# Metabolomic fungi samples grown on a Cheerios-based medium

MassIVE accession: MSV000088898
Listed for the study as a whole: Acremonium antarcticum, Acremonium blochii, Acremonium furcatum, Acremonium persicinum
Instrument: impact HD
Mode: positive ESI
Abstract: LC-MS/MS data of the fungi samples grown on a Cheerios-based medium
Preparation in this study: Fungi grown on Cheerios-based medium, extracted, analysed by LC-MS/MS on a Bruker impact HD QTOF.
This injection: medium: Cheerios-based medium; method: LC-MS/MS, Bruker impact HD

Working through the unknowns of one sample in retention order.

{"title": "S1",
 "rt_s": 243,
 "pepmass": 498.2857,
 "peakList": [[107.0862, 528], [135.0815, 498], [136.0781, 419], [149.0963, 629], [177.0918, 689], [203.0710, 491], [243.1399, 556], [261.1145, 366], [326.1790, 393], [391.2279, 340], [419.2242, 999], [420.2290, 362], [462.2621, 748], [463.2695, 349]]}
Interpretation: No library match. No confident formula. By mass alone: 135.0815 C9H11O+, 107.0862 C8H11+.

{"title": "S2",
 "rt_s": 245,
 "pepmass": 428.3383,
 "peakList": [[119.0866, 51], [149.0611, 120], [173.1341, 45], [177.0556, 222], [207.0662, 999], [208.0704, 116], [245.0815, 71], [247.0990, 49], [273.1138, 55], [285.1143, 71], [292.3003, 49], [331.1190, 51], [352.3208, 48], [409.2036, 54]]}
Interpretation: Best ion formula, uncertain: C24H46NO5+. The call may need more than this one scan.

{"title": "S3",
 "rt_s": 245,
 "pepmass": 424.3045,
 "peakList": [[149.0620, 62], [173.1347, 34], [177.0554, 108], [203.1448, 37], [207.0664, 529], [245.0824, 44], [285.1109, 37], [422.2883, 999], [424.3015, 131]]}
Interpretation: The ion is C22H43NNaO5+. Another ion of the same compound would help confirm this.

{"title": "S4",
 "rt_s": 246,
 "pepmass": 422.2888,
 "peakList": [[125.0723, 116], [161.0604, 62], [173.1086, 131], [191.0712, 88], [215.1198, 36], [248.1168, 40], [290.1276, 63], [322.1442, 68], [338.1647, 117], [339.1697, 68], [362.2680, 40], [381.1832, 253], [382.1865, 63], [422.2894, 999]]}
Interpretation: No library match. No confident formula. Losses from the precursor: C2H4O2 to 362.2680. By mass alone: 173.1086 C11H13N2+, 125.0723 C6H9N2O+.

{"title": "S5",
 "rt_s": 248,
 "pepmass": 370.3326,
 "peakList": [[81.0711, 39], [95.0866, 60, "C7H11+"], [109.1025, 71, "C8H13+"], [123.1185, 43, "C9H15+"], [224.2386, 35], [280.3009, 130, "C19H38N+ (loss of C3H6O3)"], [292.3013, 328, "C20H38N+ (loss of C2H6O3)"], [293.3045, 71], [310.3117, 999, "C20H40NO+ (loss of C2H4O2)"], [311.3156, 233], [334.3118, 43, "C22H40NO+ (loss of 2 H2O)"], [352.3222, 200, "C22H42NO2+ (loss of H2O)"], [353.3248, 53]]}
Interpretation: Tentatively the lipid Cer 22:1;O2 (C22H43NO3, [M+H]+). Confidence 0.60.

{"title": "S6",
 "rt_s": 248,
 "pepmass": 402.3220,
 "peakList": [[81.0707, 274, "C6H9+"], [95.0868, 554, "C7H11+"], [109.1021, 452, "C8H13+"], [163.1488, 316, "C12H19+"], [304.2657, 429, "C20H34NO+ (loss of C2H10O4)"], [305.2501, 542, "C20H33O2+ (loss of C2H11NO3)"], [306.2792, 722], [322.2752, 999, "C20H36NO2+ (loss of C2H8O3)"], [323.2799, 278], [324.2911, 982, "C20H38NO2+ (loss of C2H6O3)"], [340.2865, 489, "C20H38NO3+ (loss of C2H6O2)"], [364.2854, 317], [366.3008, 606], [382.2970, 372]]}
Interpretation: C22H44NO5+; most likely C22H43NO5 as [M+H]+. No structure assigned. A better scan would help confirm this. Confidence 0.89.

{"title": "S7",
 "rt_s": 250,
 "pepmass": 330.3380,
 "peakList": [[224.2381, 111], [238.2539, 46], [294.3169, 999, "C20H40N+ (loss of 2 H2O)"], [295.3201, 205], [312.3270, 112, "C20H42NO+ (loss of H2O)"]]}
Interpretation: C20H44NO2+; most likely C20H43NO2 as [M+H]+. No structure assigned. Confidence 0.83.

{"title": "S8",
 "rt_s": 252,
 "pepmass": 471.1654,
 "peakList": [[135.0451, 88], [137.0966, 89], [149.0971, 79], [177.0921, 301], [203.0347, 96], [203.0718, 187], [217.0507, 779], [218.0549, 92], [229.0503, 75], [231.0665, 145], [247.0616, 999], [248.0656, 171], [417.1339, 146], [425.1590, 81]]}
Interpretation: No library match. Candidate ion formulas, none certain: C20H27N2O11+ (score 0.28, explains 100%). Losses from the precursor: 3 H2O to 417.1339.

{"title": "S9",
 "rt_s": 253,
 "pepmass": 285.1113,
 "peakList": [[81.0705, 53, "C6H9+"], [83.0463, 67], [95.0880, 49], [97.0658, 105, "C6H9O+"], [105.0689, 48], [107.0492, 67, "C7H7O+"], [113.0604, 53, "C6H9O2+"], [119.0872, 100, "C9H11+"], [123.0817, 154, "C8H11O+"], [125.0979, 72, "C8H13O+"], [149.0979, 51, "C10H13O+"], [151.1166, 48], [224.2337, 81], [285.1119, 999, "C15H18NaO4+ precursor"]]}
Interpretation: Best ion formula, uncertain: C15H18NaO4+. Confidence 0.86.

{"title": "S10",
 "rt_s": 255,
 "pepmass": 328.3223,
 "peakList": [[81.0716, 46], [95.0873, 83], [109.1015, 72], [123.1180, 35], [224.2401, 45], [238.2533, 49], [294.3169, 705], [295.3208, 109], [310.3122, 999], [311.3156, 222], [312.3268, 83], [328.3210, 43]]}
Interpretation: The ion is C20H42NO2+.

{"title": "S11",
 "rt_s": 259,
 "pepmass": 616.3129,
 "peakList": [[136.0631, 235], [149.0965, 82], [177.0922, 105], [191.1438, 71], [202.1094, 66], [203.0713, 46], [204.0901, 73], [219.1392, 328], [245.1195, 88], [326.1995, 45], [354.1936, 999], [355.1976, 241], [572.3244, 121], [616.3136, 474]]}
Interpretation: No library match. No confident formula. Losses from the precursor: CO2 to 572.3244.

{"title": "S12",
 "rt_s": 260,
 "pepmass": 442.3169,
 "peakList": [[95.0870, 113, "C7H11+"], [119.0869, 95, "C9H11+"], [196.1715, 96, "C12H22NO+"], [278.2851, 147, "C19H36N+"], [306.2805, 999, "C20H36NO+"], [307.2817, 168], [324.2914, 778, "C20H38NO2+"], [325.2953, 103], [348.2907, 356, "C22H38NO2+ (loss of C2H6O4)"], [365.2106, 93], [366.3018, 534, "C22H40NO3+ (loss of C2H4O3)"], [367.3044, 115], [384.3124, 147, "C22H42NO4+ (loss of C2H2O2)"], [411.2180, 252]]}
Interpretation: Best ion formula, uncertain: C24H44NO6+. Confidence 0.81.

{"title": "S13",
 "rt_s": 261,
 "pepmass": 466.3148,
 "peakList": [[145.1026, 112, "C11H13+"], [147.1175, 107, "C11H15+"], [173.1342, 156, "C13H17+"], [251.1807, 100, "C19H23+"], [269.1912, 194], [275.2024, 93], [287.2018, 999, "C17H28NaO2+"], [288.2047, 196], [305.2126, 710, "C17H30NaO3+"], [306.2157, 145], [406.2940, 616, "C22H41NNaO4+ (loss of C2H4O2)"], [407.2979, 179], [447.3100, 179], [466.3150, 896, "C24H45NNaO6+ precursor"]]}
Interpretation: Best ion formula, uncertain: C24H45NNaO6+. A better scan would help confirm this. Confidence 0.75.

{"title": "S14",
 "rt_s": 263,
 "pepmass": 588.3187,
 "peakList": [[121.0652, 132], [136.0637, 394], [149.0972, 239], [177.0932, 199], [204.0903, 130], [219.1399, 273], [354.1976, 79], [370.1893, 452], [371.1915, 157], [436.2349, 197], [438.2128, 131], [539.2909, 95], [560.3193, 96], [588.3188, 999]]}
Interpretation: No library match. No confident formula. By mass alone: 149.0972 C10H13O+.

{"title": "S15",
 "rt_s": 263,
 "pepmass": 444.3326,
 "peakList": [[109.1015, 59, "C8H13+"], [130.0657, 63, "C9H8N+"], [163.1489, 61, "C12H19+"], [264.2702, 105, "C18H34N+"], [289.2557, 78], [306.2807, 999, "C20H36NO+"], [307.2826, 197], [324.2905, 560, "C20H38NO2+"], [325.2949, 148], [348.2918, 261, "C22H38NO2+ (loss of C2H8O4)"], [349.2931, 89], [366.3012, 500, "C22H40NO3+ (loss of C2H6O3)"], [367.3051, 136], [384.3128, 74, "C22H42NO4+ (loss of C2H4O2)"]]}
Interpretation: C24H46NO6+; most likely C24H45NO6 as [M+H]+. No structure assigned. Confidence 0.78.

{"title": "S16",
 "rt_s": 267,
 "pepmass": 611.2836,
 "peakList": [[273.1475, 33], [282.2821, 48], [285.1115, 34], [300.2885, 35], [317.1375, 999, "C16H22NaO5+"], [318.1412, 167], [318.3023, 176], [319.3040, 39]]}
Interpretation: Best ion formula, uncertain: C32H44NaO10+. Confidence 0.81.

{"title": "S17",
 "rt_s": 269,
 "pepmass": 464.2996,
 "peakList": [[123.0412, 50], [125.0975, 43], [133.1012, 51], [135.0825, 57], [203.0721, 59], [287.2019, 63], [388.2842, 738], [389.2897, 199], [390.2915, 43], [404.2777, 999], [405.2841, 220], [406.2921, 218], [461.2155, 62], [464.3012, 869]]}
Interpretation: Best ion formula, uncertain: C24H43NNaO6+. Another ion of the same compound would help confirm this.

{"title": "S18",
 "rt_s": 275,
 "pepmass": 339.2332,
 "peakList": [[105.0703, 37], [107.0865, 48, "C8H11+"], [109.0663, 42, "C7H9O+"], [131.0866, 125, "C10H11+"], [133.1022, 38], [137.0608, 999, "C8H9O2+"], [138.0648, 98], [145.1028, 90, "C11H13+"], [147.1172, 45, "C11H15+"], [159.1179, 148, "C12H15+"], [173.1337, 94, "C13H17+"], [189.0921, 149, "C12H13O2+"], [215.1810, 119, "C16H23+"], [339.2330, 48, "C23H31O2+ precursor"]]}
Interpretation: C23H31O2+; most likely C23H30O2 as [M+H]+. No structure assigned. Confidence 0.79.
Possible structures (probability): Photeroid B, C=C(C)C1CC=C(C)C2CC3Cc4c(C)cc(O)cc4OC3(C)CC12 as [M+H]+: 0.31 | C=C1CC2C3CC(=CO)C4=CC(=O)CCC4C3CCC2(C)C1C=CC as [M+H]+: 0.05 | Photeroid A, CC1=CCC(C(C)(C)O)C2CC3(C)Oc4cc(O)cc(C)c4CC3CC12 as [M+H-H2O]+: 0.04 | not listed: 0.60

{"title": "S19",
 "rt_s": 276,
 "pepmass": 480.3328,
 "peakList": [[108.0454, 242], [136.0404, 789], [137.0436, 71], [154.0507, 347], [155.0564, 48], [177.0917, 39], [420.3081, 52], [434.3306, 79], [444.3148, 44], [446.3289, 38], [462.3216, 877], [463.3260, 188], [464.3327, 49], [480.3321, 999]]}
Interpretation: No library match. Candidate ion formulas, none certain: C25H47NNaO6+ (score 0.20, explains 69%). By mass alone: 108.0454 C6H6NO+.

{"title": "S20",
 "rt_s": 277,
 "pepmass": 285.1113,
 "peakList": [[79.0551, 111, "C6H7+"], [93.0715, 53, "C7H9+"], [98.9771, 51], [101.0600, 50, "C5H9O2+"], [109.0653, 69, "C7H9O+"], [109.1028, 69, "C8H13+"], [123.0810, 111, "C8H11O+"], [137.0972, 118, "C9H13O+"], [163.1115, 54], [241.0500, 193, "C12H10NaO4+ (loss of C3H8)"], [241.1184, 83], [244.0386, 310], [270.0937, 48], [285.1108, 999, "C15H18NaO4+ precursor"]]}
Interpretation: Best ion formula, uncertain: C15H18NaO4+. Confidence 0.82.

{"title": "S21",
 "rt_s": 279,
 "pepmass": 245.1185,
 "peakList": [[79.0559, 431], [91.0556, 508, "C7H7+"], [105.0717, 313], [107.0508, 91, "C7H7O+"], [107.0871, 999, "C8H11+"], [119.0607, 175], [129.0713, 135, "C10H9+"], [133.0653, 121, "C9H9O+"], [135.0816, 289, "C9H11O+"], [147.0821, 136, "C10H11O+ (loss of C5H6O2)"], [149.0235, 254, "C8H5O3+ (loss of C7H12)"], [174.0336, 115], [203.0716, 493, "C12H11O3+ (loss of C3H6)"], [221.0819, 102]]}
Interpretation: C15H17O3+; most likely C15H16O3 as [M+H]+. No structure assigned. Confidence 0.82.

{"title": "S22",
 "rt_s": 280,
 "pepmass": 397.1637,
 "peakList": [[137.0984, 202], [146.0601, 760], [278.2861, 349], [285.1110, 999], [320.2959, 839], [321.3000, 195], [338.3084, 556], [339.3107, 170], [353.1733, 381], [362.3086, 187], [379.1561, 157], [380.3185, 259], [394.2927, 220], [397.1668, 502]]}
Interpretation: Best ion formula, uncertain: C21H26NaO6+. Much of the strong signal is not assigned to this ion.

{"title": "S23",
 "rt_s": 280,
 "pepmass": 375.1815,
 "peakList": [[107.0871, 489, "C8H11+"], [121.0657, 250, "C8H9O+"], [135.0812, 374, "C9H11O+"], [149.0968, 264, "C10H13O+"], [163.0760, 395, "C10H11O2+"], [177.0918, 430, "C11H13O2+"], [181.0867, 198, "C10H13O3+"], [203.0717, 585, "C12H11O3+"], [266.2858, 999], [267.2881, 471], [294.2819, 254], [295.2837, 229], [312.2926, 274], [313.2944, 296]]}
Interpretation: C21H27O6+; most likely C21H26O6 as [M+H]+. No structure assigned. Confidence 0.75.
Possible structures for C21H26O6 [M+H]+ (probability): 2-Desmethylquassin, COC1=C(C)C2CC(=O)OC3CC4C(C)C=C(O)C(=O)C4(C)C(C1=O)C32C: 0.09 | COC1=CC(C)C2CC3OC(=O)CC4C(C)=C(O)C(=O)C(C2(C)C1=O)C34C: 0.03 | not listed: 0.88

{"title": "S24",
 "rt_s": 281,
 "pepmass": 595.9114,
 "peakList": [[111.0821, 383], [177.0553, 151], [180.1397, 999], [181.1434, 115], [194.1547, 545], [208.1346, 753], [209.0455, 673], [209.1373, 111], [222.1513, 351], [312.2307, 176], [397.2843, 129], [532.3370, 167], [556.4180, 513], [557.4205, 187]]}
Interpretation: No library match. No confident formula. By mass alone: 111.0821 C7H11O+.

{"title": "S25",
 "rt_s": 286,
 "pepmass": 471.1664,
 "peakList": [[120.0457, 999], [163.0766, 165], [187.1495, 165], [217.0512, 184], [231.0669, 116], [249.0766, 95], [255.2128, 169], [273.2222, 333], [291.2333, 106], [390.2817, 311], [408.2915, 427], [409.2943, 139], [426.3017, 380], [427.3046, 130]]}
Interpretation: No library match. No confident formula.

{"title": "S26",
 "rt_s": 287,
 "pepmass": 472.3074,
 "peakList": [[120.0452, 999, "C7H6NO+"], [121.0484, 74], [162.0240, 70], [187.1501, 132, "C14H19+"], [199.1494, 71, "C15H19+"], [255.2124, 210, "C19H27+"], [273.2225, 259, "C19H29O+"], [291.2339, 84, "C19H31O2+"], [390.2799, 298, "C24H38O4+•"], [391.2884, 124, "C24H39O4+ (loss of C4H3NO)"], [408.2908, 373], [409.2967, 143], [426.2992, 220], [427.3087, 90]]}
Interpretation: C28H42NO5+; most likely C28H41NO5 as [M+H]+. No structure assigned. Confidence 0.81.

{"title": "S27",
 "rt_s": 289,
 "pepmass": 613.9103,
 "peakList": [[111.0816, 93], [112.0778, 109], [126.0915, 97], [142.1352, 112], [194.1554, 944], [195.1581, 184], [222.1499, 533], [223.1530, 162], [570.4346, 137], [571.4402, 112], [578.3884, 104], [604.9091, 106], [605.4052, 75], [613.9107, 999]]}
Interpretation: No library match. No confident formula. By mass alone: 111.0816 C7H11O+.

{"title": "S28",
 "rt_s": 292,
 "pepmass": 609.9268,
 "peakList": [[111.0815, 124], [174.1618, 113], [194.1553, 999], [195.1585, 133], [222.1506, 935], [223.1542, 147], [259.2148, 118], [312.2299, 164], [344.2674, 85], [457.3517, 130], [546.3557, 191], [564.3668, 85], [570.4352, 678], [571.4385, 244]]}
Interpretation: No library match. No confident formula. By mass alone: 174.1618 C8H20N3O+, 111.0815 C7H11O+.

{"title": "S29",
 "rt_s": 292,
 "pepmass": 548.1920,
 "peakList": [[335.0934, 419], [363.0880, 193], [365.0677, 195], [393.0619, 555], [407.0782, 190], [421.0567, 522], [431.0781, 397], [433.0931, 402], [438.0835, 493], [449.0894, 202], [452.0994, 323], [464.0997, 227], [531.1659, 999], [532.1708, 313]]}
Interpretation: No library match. Candidate ion formulas, none certain: C28H31NNaO9+ (score 0.40, explains 88%). Losses from the precursor: NH3 to 531.1659.
